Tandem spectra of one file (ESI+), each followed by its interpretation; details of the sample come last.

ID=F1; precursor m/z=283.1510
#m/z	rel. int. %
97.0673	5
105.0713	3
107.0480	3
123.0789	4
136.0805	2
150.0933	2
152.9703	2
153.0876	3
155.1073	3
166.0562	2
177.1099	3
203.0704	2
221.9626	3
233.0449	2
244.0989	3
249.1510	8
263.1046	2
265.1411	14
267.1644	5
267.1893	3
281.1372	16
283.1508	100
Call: Tentative composition C13H24NaO5+. A better scan would help confirm this. tR 2.1 min.

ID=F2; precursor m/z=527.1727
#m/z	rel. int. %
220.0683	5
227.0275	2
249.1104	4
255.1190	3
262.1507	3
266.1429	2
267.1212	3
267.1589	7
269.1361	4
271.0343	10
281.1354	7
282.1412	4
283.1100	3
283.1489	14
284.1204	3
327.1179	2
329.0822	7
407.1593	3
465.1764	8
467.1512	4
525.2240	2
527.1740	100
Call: Tentative composition C22H32NaO13+. A better scan would help confirm this. tR 2.2 min.

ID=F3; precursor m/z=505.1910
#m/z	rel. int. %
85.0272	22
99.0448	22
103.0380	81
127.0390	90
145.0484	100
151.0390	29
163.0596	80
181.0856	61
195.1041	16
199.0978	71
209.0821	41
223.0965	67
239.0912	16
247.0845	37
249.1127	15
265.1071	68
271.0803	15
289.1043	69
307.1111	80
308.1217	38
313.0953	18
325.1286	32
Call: Tentative composition C22H33O13+. A better scan would help confirm this. Confidence 0.80. tR 2.2 min.
Peak assignments: m/z 99.0448 C5H7O2+; m/z 103.0380 C4H7O3+; m/z 127.0390 C6H7O3+; m/z 145.0484 C6H9O4+; m/z 151.0390 C8H7O3+; m/z 163.0596 C6H11O5+; m/z 181.0856 C10H13O3+; m/z 223.0965 C12H15O4+; m/z 239.0912 C12H15O5+; m/z 265.1071 C14H17O5+; m/z 271.0803 C12H15O7+; m/z 325.1286 C16H21O7+ loss of C6H12O6

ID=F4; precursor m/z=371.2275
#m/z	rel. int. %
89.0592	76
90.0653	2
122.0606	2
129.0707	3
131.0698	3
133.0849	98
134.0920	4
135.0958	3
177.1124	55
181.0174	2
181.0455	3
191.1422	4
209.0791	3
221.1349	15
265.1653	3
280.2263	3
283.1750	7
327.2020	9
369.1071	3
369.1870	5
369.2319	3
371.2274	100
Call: [M+H]+ of C16H34O9, probably Octaethylene glycol, OCCOCCOCCOCCOCCOCCOCCOCCO. Confidence 0.83. tR 2.2 min.
Structure candidates for C16H34O9 [M+H]+, most likely first: Octaethylene glycol, OCCOCCOCCOCCOCCOCCOCCOCCO 0.83; none of these 0.17
Peak assignments: m/z 89.0592 C4H9O2+ (piece *CCOCCO); m/z 133.0849 C6H13O3+ (piece *CCOCCOCCO); m/z 177.1124 C8H17O4+ (piece *CCOCCOCCOCCO); m/z 283.1750 C12H27O7+ (piece *OCCOCCOCCOCCOCCOCCO); m/z 371.2274 C16H35O9+ (precursor)

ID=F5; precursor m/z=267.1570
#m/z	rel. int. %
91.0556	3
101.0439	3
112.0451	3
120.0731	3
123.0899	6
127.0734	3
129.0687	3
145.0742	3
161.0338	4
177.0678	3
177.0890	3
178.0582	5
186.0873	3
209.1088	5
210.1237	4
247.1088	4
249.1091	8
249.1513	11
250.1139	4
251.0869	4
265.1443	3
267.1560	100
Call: Tentative composition C13H24NaO4+. A better scan would help confirm this. tR 2.2 min.

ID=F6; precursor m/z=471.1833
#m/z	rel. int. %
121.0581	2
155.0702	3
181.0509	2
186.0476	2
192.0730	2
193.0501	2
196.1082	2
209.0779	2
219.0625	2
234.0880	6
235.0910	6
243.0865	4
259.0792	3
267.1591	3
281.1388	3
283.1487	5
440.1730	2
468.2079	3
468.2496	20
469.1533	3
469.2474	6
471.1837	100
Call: Tentative composition C20H32NaO11+. This ion alone may not settle the call. tR 2.2 min.

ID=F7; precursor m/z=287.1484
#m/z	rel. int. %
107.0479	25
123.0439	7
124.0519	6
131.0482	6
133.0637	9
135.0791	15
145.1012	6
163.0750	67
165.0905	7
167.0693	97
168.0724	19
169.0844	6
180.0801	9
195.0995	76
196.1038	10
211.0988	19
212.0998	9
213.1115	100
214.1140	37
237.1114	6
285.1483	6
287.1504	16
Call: Tentative composition C14H23O6+. A better scan would help confirm this. Confidence 0.81. tR 2.2 min.
Peak assignments: m/z 107.0479 C7H7O+ loss of C7H16O5; m/z 123.0439 C7H7O2+ loss of C7H16O4; m/z 131.0482 C9H7O+ loss of C5H16O5; m/z 133.0637 C9H9O+ loss of C5H14O5; m/z 135.0791 C9H11O+ loss of C5H12O5; m/z 145.1012 C11H13+ loss of C3H10O6; m/z 165.0905 C10H13O2+ loss of C4H10O4; m/z 167.0693 C9H11O3+ loss of C5H12O3; m/z 213.1115 C11H17O4+ loss of C3H6O2; m/z 237.1114 C13H17O4+ loss of CH6O2

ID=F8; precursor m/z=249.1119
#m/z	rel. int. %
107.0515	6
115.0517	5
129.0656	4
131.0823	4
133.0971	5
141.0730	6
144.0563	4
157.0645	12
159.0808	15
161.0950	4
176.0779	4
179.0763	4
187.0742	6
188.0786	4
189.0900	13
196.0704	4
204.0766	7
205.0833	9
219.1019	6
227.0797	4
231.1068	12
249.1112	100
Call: The ion is C14H17O4+. tR 2.3 min.
